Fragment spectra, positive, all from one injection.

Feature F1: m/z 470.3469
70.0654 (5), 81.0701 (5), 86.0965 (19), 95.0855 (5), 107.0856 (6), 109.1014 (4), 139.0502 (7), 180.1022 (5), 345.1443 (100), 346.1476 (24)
Small ions: 107.0856 C8H11+, 86.0965 C5H12N+. Commonly read as 86.0965 (leucine or isoleucine immonium), though other structures fit. RT 208 s.

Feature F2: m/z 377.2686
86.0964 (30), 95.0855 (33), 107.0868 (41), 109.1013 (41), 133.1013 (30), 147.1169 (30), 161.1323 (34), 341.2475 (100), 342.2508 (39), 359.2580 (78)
Neutral losses: H2O to 359.2580, 2 H2O to 341.2475. Small ions: 161.1323 C12H17+, 147.1169 C11H15+, 133.1013 C10H13+, 109.1013 C8H13+, 95.0855 C7H11+, 86.0964 C5H12N+. Commonly read as 86.0964 (leucine or isoleucine immonium), though other structures fit. RT 212 s.

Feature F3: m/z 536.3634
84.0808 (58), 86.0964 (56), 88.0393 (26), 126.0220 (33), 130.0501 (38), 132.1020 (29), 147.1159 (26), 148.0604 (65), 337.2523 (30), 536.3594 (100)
Small ions: 130.0501 C5H8NO3+, 88.0393 C3H6NO2+, 86.0964 C5H12N+, 84.0808 C5H10N+. Commonly read as 86.0964 (leucine or isoleucine immonium), 84.0808 (lysine or pipecolate immonium), though other structures fit. RT 212 s.

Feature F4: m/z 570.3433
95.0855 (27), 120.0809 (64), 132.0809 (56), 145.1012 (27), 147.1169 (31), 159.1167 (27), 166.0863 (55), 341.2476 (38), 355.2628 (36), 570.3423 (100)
Formula candidates: C33H48NO7+, score 0.71; C26H53NO10P+, score 0.21. Assuming C33H48NO7+: main product ions: 355.2628 C24H35O2+, 341.2476 C23H33O2+, 166.0863 C9H12NO2+, 159.1167 C12H15+, 147.1169 C11H15+, 145.1012 C11H13+, 132.0809 C9H10N+, 120.0809 C8H10N+, 95.0855 C7H11+. RT 219 s.

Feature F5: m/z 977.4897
353.2471 (23, C24H33O2+), 354.2504 (17), 355.2626 (89, C24H35O2+), 356.2662 (25), 371.2578 (55, C24H35O3+), 372.2614 (39), 373.2729 (100, C24H37O3+), 374.2769 (30), 453.2305 (62), 454.2338 (20)
Best ion formula, uncertain: C48H81O16S2+. This scan alone may not settle the call. RT 223 s.
Structure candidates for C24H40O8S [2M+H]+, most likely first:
0.11 Cholic acid 3-sulfate, CC(CCC(=O)O)C1CCC2C3C(O)CC4CC(OS(=O)(=O)O)CCC4(C)C3CC(O)C12C
0.89 none of these

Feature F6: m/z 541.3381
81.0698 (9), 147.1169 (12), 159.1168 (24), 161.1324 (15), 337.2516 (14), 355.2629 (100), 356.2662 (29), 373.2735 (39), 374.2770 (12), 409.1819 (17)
Likely formula C29H48O9 ([M+H]+, ion C29H49O9+). Much of the strong signal is not assigned to this ion. RT 228 s.

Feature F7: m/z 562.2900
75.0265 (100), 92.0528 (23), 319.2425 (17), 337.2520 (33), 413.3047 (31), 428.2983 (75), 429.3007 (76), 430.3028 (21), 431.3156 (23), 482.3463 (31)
Unassigned. RT 240 s.

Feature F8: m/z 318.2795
58.0655 (19, C3H8N+), 81.0700 (9, C6H9+), 91.0541 (57, C7H7+), 95.0855 (8, C7H11+), 109.1012 (8, C8H13+), 133.1014 (10, C10H13+), 226.2165 (30, C14H28NO+ (loss of C7H8)), 273.2253 (9), 301.2145 (9), 318.2783 (100, C21H36NO+ precursor)
Likely formula C21H36NO ([M]+, ion C21H36NO+). RT 240 s.
Structure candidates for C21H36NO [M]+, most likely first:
0.17 CC(=O)CCCCCCCCCC[N+](C)(C)Cc1ccccc1 (in silico)
0.83 none of these

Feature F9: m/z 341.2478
107.0855 (16, C8H11+), 147.1169 (16, C11H15+), 159.1167 (15, C12H15+), 161.1324 (12, C12H17+), 171.1167 (17, C13H15+), 213.1635 (13, C16H21+), 281.2255 (15, C21H29+ (loss of C2H4O2)), 300.1948 (61), 323.2359 (11, C23H31O+ (loss of H2O)), 341.2472 (100, C23H33O2+ precursor)
Ion formula C23H33O2+; adduct and structure open. RT 241 s.

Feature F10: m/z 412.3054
107.0855 (5, C8H11+), 159.1167 (8, C12H15+), 213.1282 (5, C15H17O+), 213.1637 (7, C16H21+), 281.2258 (6, C21H29+), 323.2364 (12, C23H31O+ (loss of H11NO4)), 341.2473 (100, C23H33O2+ (loss of H9NO3)), 342.2506 (32), 359.2580 (32, C23H35O3+ (loss of 2 H2O + NH3)), 360.2614 (11)
Tentatively Norcholic acid, CC(CC(=O)O)C1CCC2C3C(O)CC4CC(O)CCC4(C)C3CC(O)C12C (C23H38O5, [M+NH4]+). Likely class: Steroids and steroid derivatives. RT 241 s.
Structure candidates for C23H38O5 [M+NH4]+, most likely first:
0.53 Norcholic acid, CC(CC(=O)O)C1CCC2C3C(O)CC4CC(O)CCC4(C)C3CC(O)C12C
0.08 CC(CCC(=O)O)C1CCC2C1C(O)CC1C2C(O)CC2CC(O)CCC21C
0.05 CC(CCC(=O)O)C1CCC2C3C(O)CC4CC(O)CCC4C3CC(O)C12C
0.04 Noravicholic acid, CC(CC(=O)O)C1C(O)CC2C3C(O)CC4CC(O)CCC4(C)C3CCC21C
0.04 CC(CCC(=O)O)C1C(O)CC2C1CCC1C2C(O)CC2CC(O)CCC21C
0.26 none of these

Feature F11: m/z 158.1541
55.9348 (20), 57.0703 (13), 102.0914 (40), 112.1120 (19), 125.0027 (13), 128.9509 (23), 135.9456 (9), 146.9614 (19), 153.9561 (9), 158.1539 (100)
Likely formula C9H19NO ([M+H]+, ion C9H20NO+). RT 245 s.

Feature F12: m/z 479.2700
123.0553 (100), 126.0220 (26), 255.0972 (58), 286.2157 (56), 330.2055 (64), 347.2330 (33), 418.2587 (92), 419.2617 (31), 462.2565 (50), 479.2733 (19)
No annotation. RT 247 s.

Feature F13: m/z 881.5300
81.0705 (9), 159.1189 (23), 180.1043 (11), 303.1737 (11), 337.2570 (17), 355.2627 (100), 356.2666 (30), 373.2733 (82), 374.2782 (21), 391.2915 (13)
Small ions: 81.0705 C6H9+. RT 253 s.

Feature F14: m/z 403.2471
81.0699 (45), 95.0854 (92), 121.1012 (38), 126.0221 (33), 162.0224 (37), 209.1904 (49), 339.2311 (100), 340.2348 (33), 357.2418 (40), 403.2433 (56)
Neutral losses: CH2O2 to 357.2418, CH2O2 + H2O to 339.2311. Small ions: 121.1012 C9H13+, 95.0854 C7H11+, 81.0699 C6H9+. RT 271 s.

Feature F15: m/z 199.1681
69.0702 (40, C5H9+), 74.0966 (100), 81.0700 (37, C6H9+), 83.0856 (57, C6H11+), 95.0854 (32, C7H11+), 97.1011 (55, C7H13+), 100.0756 (37), 107.0857 (34, C8H11+ (loss of C4H12O2)), 128.9508 (34), 163.1481 (58, C12H19+ (loss of 2 H2O))
Ion formula C12H23O2+; adduct and structure open. RT 278 s.
Structure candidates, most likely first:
0.30 5-Dodecanolide, CCCCCCCC1CCCC(=O)O1 as [M+H]+
0.03 3-hydroxylauric acid, CCCCCCCCCC(O)CC(=O)O as [M+H-H2O]+
0.67 none of these

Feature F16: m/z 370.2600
79.0543 (48, C6H7+), 81.0699 (72, C6H9+), 93.0699 (62, C7H9+), 95.0854 (97, C7H11+), 105.0698 (59, C8H9+), 107.0855 (55, C8H11+), 119.0856 (52, C9H11+), 123.0804 (56, C8H11O+), 131.0856 (62, C10H11+), 353.2468 (100)
Likely formula C20H32O5 ([M+NH4]+, ion C20H36NO5+). RT 285 s.
Structure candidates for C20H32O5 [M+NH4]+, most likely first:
0.11 PGI2, CCCCCC(O)C=CC1C(O)CC2OC(=CCCCC(=O)O)CC21
0.07 Thromboxane A2, CCCCCC(O)C=CC1OC2CC(O2)C1CC=CCCCC(=O)O
0.82 none of these

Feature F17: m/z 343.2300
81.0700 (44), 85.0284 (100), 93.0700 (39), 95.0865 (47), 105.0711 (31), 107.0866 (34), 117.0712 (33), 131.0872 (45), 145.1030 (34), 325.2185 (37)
Neutral losses: H2O to 325.2185. Small ions: 107.0866 C8H11+, 95.0865 C7H11+, 93.0700 C7H9+, 85.0284 C4H5O2+, 81.0700 C6H9+. RT 285 s.

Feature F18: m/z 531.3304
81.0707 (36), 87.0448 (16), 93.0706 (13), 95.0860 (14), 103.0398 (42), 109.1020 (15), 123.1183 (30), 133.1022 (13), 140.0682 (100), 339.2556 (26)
Small ions: 133.1022 C10H13+, 109.1020 C8H13+, 103.0398 C4H7O3+, 95.0860 C7H11+, 93.0706 C7H9+, 87.0448 C4H7O2+, 81.0707 C6H9+. RT 285 s.

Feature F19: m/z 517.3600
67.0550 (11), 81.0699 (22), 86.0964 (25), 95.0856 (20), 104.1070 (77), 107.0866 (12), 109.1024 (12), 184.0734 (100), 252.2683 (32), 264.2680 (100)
Small ions: 107.0866 C8H11+, 104.1070 C5H14NO+, 95.0856 C7H11+, 86.0964 C5H12N+, 81.0699 C6H9+, 67.0550 C5H7+. Commonly read as 104.1070 (choline), though other structures fit. RT 297 s.

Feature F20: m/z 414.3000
85.0284 (4, C4H5O2+), 107.0855 (4, C8H11+), 119.0856 (100, C9H11+), 120.0888 (7), 130.0500 (13, C5H8NO3+), 135.0805 (5, C9H11O+), 147.0764 (14), 355.2622 (4), 383.2194 (4), 397.3112 (7)
Best ion formula, uncertain: C26H40NO3+. RT 304 s.

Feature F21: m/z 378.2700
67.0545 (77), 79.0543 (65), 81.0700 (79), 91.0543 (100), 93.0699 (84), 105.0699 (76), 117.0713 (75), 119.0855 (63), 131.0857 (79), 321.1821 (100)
Small ions: 131.0857 C10H11+, 119.0855 C9H11+, 105.0699 C8H9+, 93.0699 C7H9+, 91.0543 C7H7+, 81.0700 C6H9+, 79.0543 C6H7+, 67.0545 C5H7+. Commonly read as 91.0543 (benzyl or tropylium), though other structures fit. RT 306 s.

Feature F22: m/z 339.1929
67.0545 (14, C5H7+), 81.0699 (19, C6H9+), 93.0699 (12, C7H9+), 95.0855 (26, C7H11+), 107.0855 (13, C8H11+), 121.1010 (12, C9H13+), 321.1819 (100, C20H26NaO2+ (loss of H2O)), 321.2576 (12), 322.1853 (27), 339.1933 (26, C20H28NaO3+ precursor)
Tentatively CC(C)(O)c1ccc2c(c1)CCC1C(C)(C(=O)O)CCCC21C (C20H28O3, [M+Na]+). RT 307 s.
Structure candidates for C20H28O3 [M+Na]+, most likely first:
0.52 CC(C)(O)c1ccc2c(c1)CCC1C(C)(C(=O)O)CCCC21C
0.10 CC(C)c1ccc2c(c1)C(O)CC1C(C)(C(=O)O)CCCC21C
0.03 CC(C)c1ccc2c(c1)CCC1C(C)(C(=O)O)CC(O)CC21C
0.35 none of these

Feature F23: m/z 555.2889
57.0704 (18, C4H9+), 67.0546 (9, C5H7+), 71.0857 (14, C5H11+), 81.0700 (12, C6H9+), 87.0441 (20, C4H7O2+), 95.0855 (18, C7H11+), 98.9841 (28, H4O4P+), 155.0104 (100, C3H8O5P+), 313.2728 (53, C19H37O3+), 314.2764 (12)
Probably LPI 16:0, C25H49O12P, as [M+H-H2O]+. RT 314 s.

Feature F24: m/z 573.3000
57.0703 (13, C4H9+), 71.0858 (12, C5H11+), 81.0700 (6, C6H9+), 83.0856 (6, C6H11+), 85.1012 (7, C6H13+), 95.0855 (9, C7H11+), 98.9841 (9, H4O4P+), 155.0104 (28, C3H8O5P+), 313.2728 (100, C19H37O3+), 314.2762 (24)
Probably LPI 16:0, C25H49O12P, as [M+H]+. RT 314 s.

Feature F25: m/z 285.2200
57.0703 (32, C4H9+), 129.0701 (27, C10H9+), 131.0858 (22, C10H11+), 157.1014 (25, C12H13+), 183.1172 (33, C14H15+), 197.1322 (21, C15H17+ (loss of C5H12O)), 201.1279 (21, C14H17O+ (loss of C6H12)), 243.2872 (53), 267.2139 (41), 285.2201 (100, C20H29O+ precursor)
Best ion formula, uncertain: C20H29O+. This scan alone may not settle the call. RT 314 s.

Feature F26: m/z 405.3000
69.0702 (27, C5H9+), 83.0856 (26, C6H11+), 95.0854 (29, C7H11+), 109.1010 (27, C8H13+), 126.0220 (70), 145.1013 (52, C11H13+), 309.2565 (100, C23H33+ (loss of C2H8O4)), 310.2590 (31), 337.2523 (24, C24H33O+ (loss of CH8O3)), 355.2628 (68, C24H35O2+ (loss of CH6O2))
Likely methyl (3alpha)-3-hydroxy-12-oxocholan-24-oate, COC(=O)CCC(C)C1CCC2C3CCC4CC(O)CCC4(C)C3CC(=O)C12C or a close isomer (C25H40O4, [M+H]+). RT 319 s.
Structure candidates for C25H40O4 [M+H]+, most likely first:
0.19 methyl (3alpha)-3-hydroxy-12-oxocholan-24-oate, COC(=O)CCC(C)C1CCC2C3CCC4CC(O)CCC4(C)C3CC(=O)C12C
0.05 COC(=O)CCC(C)C1CCC2C3CCC4CCCCC4(C)C3C(O)C(=O)C12C
0.05 COC1CCC2(C)C(CCC3C2CC(=O)C2(C)C(C(C)CCC(=O)O)CCC32)C1
0.71 none of these

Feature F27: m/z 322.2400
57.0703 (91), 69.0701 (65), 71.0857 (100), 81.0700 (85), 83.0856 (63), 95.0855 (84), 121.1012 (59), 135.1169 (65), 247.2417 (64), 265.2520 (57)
Small ions: 135.1169 C10H15+, 121.1012 C9H13+, 95.0855 C7H11+, 83.0856 C6H11+, 81.0700 C6H9+, 71.0857 C5H11+, 69.0701 C5H9+, 57.0703 C4H9+. RT 326 s.

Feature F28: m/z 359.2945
60.0448 (35), 81.0700 (66, C6H9+), 91.0542 (39, C7H7+), 95.0855 (73, C7H11+), 109.1012 (47, C8H13+), 121.1012 (48, C9H13+), 135.1171 (58, C10H15+), 149.1327 (53, C11H17+), 319.2239 (100), 359.2944 (55, C24H39O2+ precursor)
Tentatively Lithocholic acid, CC(CCC(=O)O)C1CCC2C3CCC4CC(O)CCC4(C)C3CCC12C (C24H40O3, [M+H-H2O]+). RT 327 s.
Structure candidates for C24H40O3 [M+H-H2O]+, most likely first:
0.58 Lithocholic acid, CC(CCC(=O)O)C1CCC2C3CCC4CC(O)CCC4(C)C3CCC12C
0.04 CC(CCC(=O)O)C1CCC2C3CCC4CCCC(O)C4(C)C3CCC12C
0.03 7alpha-Hydroxy-5beta-cholan-24-oic Acid, CC(CCC(=O)O)C1CCC2C3C(O)CC4CCCCC4(C)C3CCC12C
0.35 none of these

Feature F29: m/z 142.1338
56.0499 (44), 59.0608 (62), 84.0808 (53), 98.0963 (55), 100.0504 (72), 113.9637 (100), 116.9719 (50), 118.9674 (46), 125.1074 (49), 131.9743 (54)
Likely formula C7H15N3 ([M+H]+, ion C7H16N3+). RT 402 s.

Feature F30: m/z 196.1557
85.0760 (50, C4H9N2+), 110.0714 (94, C5H8N3+ (loss of C4H10N2)), 111.0918 (60, C6H11N2+ (loss of C3H7N3)), 112.0871 (67, C5H10N3+ (loss of C4H8N2)), 137.0822 (84, C6H9N4+ (loss of C3H9N)), 138.1027 (53, C7H12N3+ (loss of C2H6N2)), 151.0977 (85, C7H11N4+ (loss of C2H7N)), 155.0926 (47), 179.0927 (100), 179.1317 (42)
Best ion formula, uncertain: C9H18N5+. RT 408 s.

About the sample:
Source: Mus musculus
Acquired on: Q Exactive
Study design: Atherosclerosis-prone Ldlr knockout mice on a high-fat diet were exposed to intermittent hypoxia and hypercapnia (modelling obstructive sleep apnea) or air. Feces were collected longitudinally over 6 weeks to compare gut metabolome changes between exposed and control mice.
This injection: time: age 15.5 weeks; material: feces; method: RPLC positive mode Q Exactive; health: healthy; genotype: Ldlr knockout; medium: high-fat diet; treatment: air (control)
Project: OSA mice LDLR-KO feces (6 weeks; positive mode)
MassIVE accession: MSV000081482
